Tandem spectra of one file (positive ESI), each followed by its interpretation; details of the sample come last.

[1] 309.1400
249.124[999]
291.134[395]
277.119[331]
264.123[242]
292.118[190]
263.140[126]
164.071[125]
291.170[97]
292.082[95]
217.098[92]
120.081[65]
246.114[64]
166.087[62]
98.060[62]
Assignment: By mass alone: 120.081 C8H10N+, 98.060 C5H8NO+. RT = 3.5 min

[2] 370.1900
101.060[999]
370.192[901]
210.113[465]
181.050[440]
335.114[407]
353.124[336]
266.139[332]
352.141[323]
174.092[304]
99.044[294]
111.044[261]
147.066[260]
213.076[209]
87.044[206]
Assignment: By mass alone: 147.066 C6H11O4+, 111.044 C6H7O2+, 101.060 C5H9O2+, 99.044 C5H7O2+, 87.044 C4H7O2+. RT = 3.5 min

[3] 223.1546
89.060[999] C4H9O2+ (loss of C6H14O3)
117.091[854] C6H13O2+ (loss of C4H10O3)
133.086[302] C6H13O3+ (loss of C4H10O2)
135.081[49] C9H11O+ (loss of CH12O4)
163.075[42]
205.047[38]
177.091[35]
161.118[34]
205.098[33]
177.055[32]
107.086[29]
179.128[29]
149.097[29]
147.092[29]
Assignment: Tentatively 3,6,9,12-Tetraoxatetradecan-1-ol, CCOCCOCCOCCOCCO (C10H22O5, [M+H]+). Likely class: Organooxygen compounds. RT = 3.5 min.
Possible structures for C10H22O5 [M+H]+ (probability): 3,6,9,12-Tetraoxatetradecan-1-ol, CCOCCOCCOCCOCCO, p=0.57; other, p=0.43

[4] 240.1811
117.091[999] C6H13O2+ (loss of C4H13NO3)
208.061[885]
223.155[873] C10H23O5+ (loss of NH3)
89.060[864] C4H9O2+ (loss of C6H17NO3)
133.086[444]
180.065[118]
134.060[115]
222.077[102]
161.118[84] C8H17O3+ (loss of C2H9NO2)
162.055[82]
177.113[75] C8H17O4+ (loss of C2H9NO)
222.112[66]
179.128[62] C8H19O4+ (loss of C2H7NO)
208.132[58]
Assignment: Tentatively 3,6,9,12-Tetraoxatetradecan-1-ol, CCOCCOCCOCCOCCO (C10H22O5, [M+NH4]+). Likely class: Organooxygen compounds. RT = 3.5 min.
Possible structures for C10H22O5 [M+NH4]+ (probability): 3,6,9,12-Tetraoxatetradecan-1-ol, CCOCCOCCOCCOCCO, p=0.67; other, p=0.33

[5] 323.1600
323.161[999] C16H23N2O5+ precursor
305.150[448] C16H21N2O4+ (loss of H2O)
273.124[355] C15H17N2O3+ (loss of CH6O2)
305.113[209]
291.135[187] C15H19N2O4+ (loss of CH4O)
291.098[137]
287.138[82]
245.132[79]
277.116[65]
279.171[59] C15H23N2O3+ (loss of CO2)
219.115[56]
263.102[52]
287.101[50]
189.128[48] C13H17O+ (loss of C3H6N2O4)
Assignment: Tentative composition C16H23N2O5+. RT = 3.5 min

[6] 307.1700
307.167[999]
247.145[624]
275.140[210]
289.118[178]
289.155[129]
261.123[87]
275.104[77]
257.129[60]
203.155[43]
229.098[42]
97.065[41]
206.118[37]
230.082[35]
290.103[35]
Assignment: By mass alone: 97.065 C6H9O+. RT = 3.5 min

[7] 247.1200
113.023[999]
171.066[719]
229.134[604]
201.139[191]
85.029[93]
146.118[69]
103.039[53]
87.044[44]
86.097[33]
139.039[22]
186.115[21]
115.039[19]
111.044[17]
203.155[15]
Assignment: By mass alone: 146.118 C7H16NO2+, 85.029 C4H5O2+. RT = 3.5 min

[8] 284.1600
284.160[999] C13H22N3O4+ precursor
266.149[232]
266.103[123]
84.081[111] C5H10N+
252.133[95]
89.060[88] C4H9O2+ (loss of C9H13N3O2)
137.060[75] C8H9O2+ (loss of C5H13N3O2)
170.093[69] C7H12N3O2+ (loss of C6H10O2)
133.086[67] C6H13O3+ (loss of C7H9N3O)
169.086[64] C9H13O3+ (loss of C4H9N3O)
206.081[62] C11H12NO3+ (loss of C2H10N2O)
252.087[60]
178.086[59] C10H12NO2+ (loss of C3H10N2O2)
224.164[57]
Assignment: Tentative composition C13H22N3O4+. This scan alone may not settle the call. RT = 3.6 min

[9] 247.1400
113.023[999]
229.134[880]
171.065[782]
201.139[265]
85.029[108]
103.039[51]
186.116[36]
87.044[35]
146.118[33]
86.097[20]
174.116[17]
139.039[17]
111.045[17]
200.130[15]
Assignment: By mass alone: 85.029 C4H5O2+. RT = 3.6 min

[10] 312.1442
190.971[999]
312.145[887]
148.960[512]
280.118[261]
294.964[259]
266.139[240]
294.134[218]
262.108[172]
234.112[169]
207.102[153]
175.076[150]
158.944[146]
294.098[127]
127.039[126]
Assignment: Tentative composition C15H22NO6+. This scan alone may not settle the call. RT = 3.6 min

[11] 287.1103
287.110[999] C11H20NaO7+ precursor
177.068[145]
229.069[87] C8H14NaO6+ (loss of C3H6O)
81.070[48] C6H9+
269.094[48]
191.070[47] C11H11O3+ (loss of H9NaO4)
163.076[44] C10H11O2+ (loss of CH9NaO5)
107.086[43] C8H11+ (loss of C3H9NaO7)
177.091[37]
128.071[34]
119.086[33] C9H11+ (loss of C2H9NaO7)
209.081[30] C11H13O4+ (loss of H7NaO3)
205.086[30]
223.094[29] C10H16NaO4+ (loss of CH2O2 + H2O)
Assignment: C11H20NaO7+; most likely C11H20O7 as [M+Na]+. No structure assigned. This ion alone may not settle the call. RT = 3.6 min

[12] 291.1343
291.134[999] C15H19N2O4+ precursor
242.082[340] C14H12NO3+ (loss of CH7NO)
132.084[270]
259.109[158] C14H15N2O3+ (loss of CH4O)
273.124[150] C15H17N2O3+ (loss of H2O)
214.087[142] C13H12NO2+ (loss of C2H7NO2)
274.108[92] C15H16NO4+ (loss of NH3)
84.081[86] C5H10N+
246.113[85] C14H16NO3+ (loss of CH3NO)
245.128[66] C14H17N2O2+ (loss of CH2O2)
215.119[56] C13H15N2O+ (loss of C2H4O3)
186.092[37] C12H12NO+ (loss of C3H7NO3)
219.114[36] C12H15N2O2+ (loss of C3H4O2)
273.159[30]
Assignment: Tentative composition C15H19N2O4+. This scan alone may not settle the call. RT = 3.6 min

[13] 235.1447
203.118[999] C12H15N2O+ (loss of CH4O)
235.145[427] C13H19N2O2+ precursor
111.044[110] C6H7O2+ (loss of C7H12N2)
143.034[108]
217.135[76] C13H17N2O+ (loss of H2O)
129.055[67]
101.060[60] C5H9O2+ (loss of C8H10N2)
175.124[48] C11H15N2+ (loss of C2H4O2)
143.071[48]
146.084[42]
139.039[35]
188.095[30]
99.044[25]
75.044[22]
Assignment: C13H19N2O2+; most likely C13H18N2O2 as [M+H]+. No structure assigned. RT = 3.6 min

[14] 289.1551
257.129[999] C15H17N2O2+ (loss of CH4O)
289.157[367] C16H21N2O3+ precursor
229.134[115] C14H17N2O+ (loss of C2H4O2)
176.092[45]
271.108[41]
214.110[39]
242.105[31]
86.097[26]
228.160[18]
144.066[18]
116.071[11]
148.097[11]
Assignment: Tentatively COC(=O)c1ccc(C)cc1C1=NC(C)(C(C)C)C(=O)N1 (C16H20N2O3, [M+H]+). RT = 3.6 min.
Possible structures for C16H20N2O3 [M+H]+ (probability): COC(=O)c1ccc(C)cc1C1=NC(C)(C(C)C)C(=O)N1, p=0.62; Imazamethabenz methyl (meta), COC(=O)c1cc(C)ccc1C1=NC(C)(C(C)C)C(=O)N1, p=0.16; Rollipyrrole, C=CC1=C(C)C(=O)NC1(C=C1NC(=O)C(CC)=C1C)OC, p=0.06; CCC1=C(C)C(=O)NC1=Cc1[nH]c(C)c(C(=O)OC)c1C, p=0.04; other, p=0.12

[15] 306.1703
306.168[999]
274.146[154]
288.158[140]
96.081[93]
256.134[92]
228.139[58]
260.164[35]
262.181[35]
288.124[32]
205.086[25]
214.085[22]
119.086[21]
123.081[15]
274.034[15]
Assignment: Precursor loses CO2 to 262.181, CH2O2 to 260.164. By mass alone: 123.081 C8H11O+, 119.086 C9H11+, 96.081 C6H10N+. RT = 3.6 min

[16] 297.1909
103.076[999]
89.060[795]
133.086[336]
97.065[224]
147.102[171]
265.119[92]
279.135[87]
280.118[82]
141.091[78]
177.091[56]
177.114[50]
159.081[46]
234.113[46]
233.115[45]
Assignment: By mass alone: 147.102 C7H15O3+, 133.086 C6H13O3+, 103.076 C5H11O2+, 97.065 C6H9O+, 89.060 C4H9O2+. Formula candidates: C13H29O7+ 0.48. RT = 3.6 min

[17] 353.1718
353.172[999] C17H25N2O6+ precursor
164.071[839] C9H10NO2+ (loss of C8H15NO4)
152.071[594] C8H10NO2+
335.160[351]
303.134[312] C16H19N2O4+ (loss of CH6O2)
321.145[310] C16H21N2O5+ (loss of CH4O)
196.097[301] C10H14NO3+ (loss of C7H11NO3)
317.149[270]
335.121[266]
304.118[194] C16H18NO5+ (loss of CH7NO)
136.076[169] C8H10NO+
321.109[159]
150.055[149] C8H8NO2+
336.146[138]
Assignment: Tentative composition C17H25N2O6+. RT = 3.6 min

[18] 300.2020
87.044[999] C4H7O2+
219.123[231] C10H19O5+ (loss of C2H11NO2)
131.071[172] C6H11O3+ (loss of C6H19NO4)
237.134[71] C10H21O6+ (loss of C2H9NO)
265.107[11]
86.060[11]
Assignment: Tentatively Hexaethylene glycol, OCCOCCOCCOCCOCCOCCO (C12H26O7, [M+NH4]+). RT = 3.7 min.
Possible structures for C12H26O7 [M+NH4]+ (probability): Hexaethylene glycol, OCCOCCOCCOCCOCCOCCO, p=0.61; other, p=0.39

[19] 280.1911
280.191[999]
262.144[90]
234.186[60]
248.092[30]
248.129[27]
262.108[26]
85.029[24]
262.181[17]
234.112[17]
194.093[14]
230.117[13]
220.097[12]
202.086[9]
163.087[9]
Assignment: Tentative composition C16H26NO3+. This scan alone may not settle the call. RT = 3.7 min

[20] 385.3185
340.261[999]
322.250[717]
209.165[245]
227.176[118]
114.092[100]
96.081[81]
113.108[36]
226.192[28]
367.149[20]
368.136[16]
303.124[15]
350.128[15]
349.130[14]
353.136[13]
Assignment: Precursor loses C2H7N to 340.261. By mass alone: 114.092 C6H12NO+, 96.081 C6H10N+. Formula candidates: C20H41N4O3+ 0.29. RT = 3.7 min

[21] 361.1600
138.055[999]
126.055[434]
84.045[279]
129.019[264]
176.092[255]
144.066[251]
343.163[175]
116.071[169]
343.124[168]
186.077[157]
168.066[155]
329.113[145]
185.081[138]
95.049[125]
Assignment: By mass alone: 168.066 C8H10NO3+, 144.066 C6H10NO3+, 138.055 C7H8NO2+, 129.019 C5H5O4+, 126.055 C6H8NO2+, 116.071 C5H10NO2+, 95.049 C6H7O+, 84.045 C4H6NO+. RT = 3.7 min

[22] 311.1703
117.055[999] C5H9O3+ (loss of C8H18O5)
89.060[280] C4H9O2+
133.086[107] C6H13O3+ (loss of C7H14O5)
293.148[41]
161.081[41] C7H13O4+ (loss of C6H14O4)
87.044[35]
294.134[34]
279.134[31]
293.109[28]
233.133[28]
279.099[27]
124.076[26]
103.039[21]
177.114[21]
Assignment: [M+H]+ of C13H26O8; a weak lead is COC(=O)COCCOCCOCCOCCOCCO or something close to it. RT = 3.7 min.
Possible structures for C13H26O8 [M+H]+ (probability): COC(=O)COCCOCCOCCOCCOCCO, p=0.21; other, p=0.79

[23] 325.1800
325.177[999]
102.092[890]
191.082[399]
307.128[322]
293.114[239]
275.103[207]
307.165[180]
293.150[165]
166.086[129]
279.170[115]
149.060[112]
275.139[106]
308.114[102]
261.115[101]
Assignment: By mass alone: 102.092 C5H12NO+. RT = 3.7 min

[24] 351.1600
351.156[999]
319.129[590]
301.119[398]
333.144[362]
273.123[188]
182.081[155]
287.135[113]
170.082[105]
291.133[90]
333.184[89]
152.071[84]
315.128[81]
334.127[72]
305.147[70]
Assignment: Probably not a sample metabolite as such: calcium adduct ion, CaC16H27N2O4+. RT = 3.7 min

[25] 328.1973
117.055[999] C5H9O3+
89.060[259] C4H9O2+
133.086[158] C6H13O3+ (loss of C7H17NO5)
311.171[137] C13H27O8+ (loss of NH3)
161.081[75] C7H13O4+ (loss of C6H17NO4)
177.113[56] C8H17O4+ (loss of C5H13NO4)
87.044[27]
103.039[20]
131.071[16]
296.112[12]
175.097[10]
223.118[10]
310.129[10]
Assignment: [M+NH4]+ of C13H26O8, probably COC(=O)COCCOCCOCCOCCOCCO. Likely class: Carboxylic acids and derivatives. RT = 3.8 min.
Possible structures for C13H26O8 [M+NH4]+ (probability): COC(=O)COCCOCCOCCOCCOCCO, p=0.73; other, p=0.27

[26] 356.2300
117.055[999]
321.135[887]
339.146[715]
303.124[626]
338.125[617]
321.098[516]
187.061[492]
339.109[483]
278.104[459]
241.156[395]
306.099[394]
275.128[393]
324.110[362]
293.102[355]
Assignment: By mass alone: 117.055 C5H9O3+. RT = 3.8 min

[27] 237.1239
120.081[999] C8H10N+ (loss of C4H7NO3)
180.102[514] C10H14NO2+ (loss of C2H3NO)
237.125[425] C12H17N2O3+ precursor
177.104[307] C10H13N2O+ (loss of C2H4O2)
205.098[300] C11H13N2O2+ (loss of CH4O)
135.081[174] C9H11O+ (loss of C3H6N2O2)
205.134[141]
192.102[135] C11H14NO2+ (loss of CH3NO)
95.086[101] C7H11+ (loss of C5H6N2O3)
191.106[97]
121.065[96] C8H9O+ (loss of C4H8N2O2)
163.076[95] C10H11O2+ (loss of C2H6N2O)
219.066[89]
131.086[86] C10H11+ (loss of C2H6N2O3)
Assignment: [M+H]+ of C12H16N2O3; a weak lead is methyl (2S)-2-[(2-aminoacetyl)amino]-3-phenylpropanoate, COC(=O)C(Cc1ccccc1)NC(=O)CN or something close to it. RT = 3.8 min.
Possible structures for C12H16N2O3 [M+H]+ (probability): methyl (2S)-2-[(2-aminoacetyl)amino]-3-phenylpropanoate, COC(=O)C(Cc1ccccc1)NC(=O)CN, p=0.51; other, p=0.49

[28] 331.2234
170.154[999] C10H20NO+ (loss of C6H11NO4)
212.165[434] C12H22NO2+ (loss of C4H9NO3)
271.202[381] C14H27N2O3+ (loss of C2H4O2)
135.117[251] C10H15+ (loss of C6H16N2O5)
300.147[75]
93.070[71] C7H9+
182.154[59] C11H20NO+ (loss of C5H11NO4)
152.144[59] C10H18N+ (loss of C6H13NO5)
107.086[53] C8H11+
112.076[49] C6H10NO+
299.140[46]
211.181[45] C12H23N2O+ (loss of C4H8O4)
81.070[38]
79.054[36]
Assignment: Tentative composition C16H31N2O5+. RT = 3.8 min

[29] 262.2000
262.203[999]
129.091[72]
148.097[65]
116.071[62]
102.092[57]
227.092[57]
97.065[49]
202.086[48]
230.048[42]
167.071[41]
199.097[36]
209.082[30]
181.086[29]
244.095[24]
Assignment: By mass alone: 148.097 C6H14NO3+, 129.091 C7H13O2+, 116.071 C5H10NO2+, 102.092 C5H12NO+. RT = 3.8 min

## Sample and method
Source given for the study: environmental samples
Mass spectrometer: Q Exactive
Material: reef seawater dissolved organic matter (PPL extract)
Extract: solid-phase extraction (PPL)
Setting: coral reef, Moorea
Title: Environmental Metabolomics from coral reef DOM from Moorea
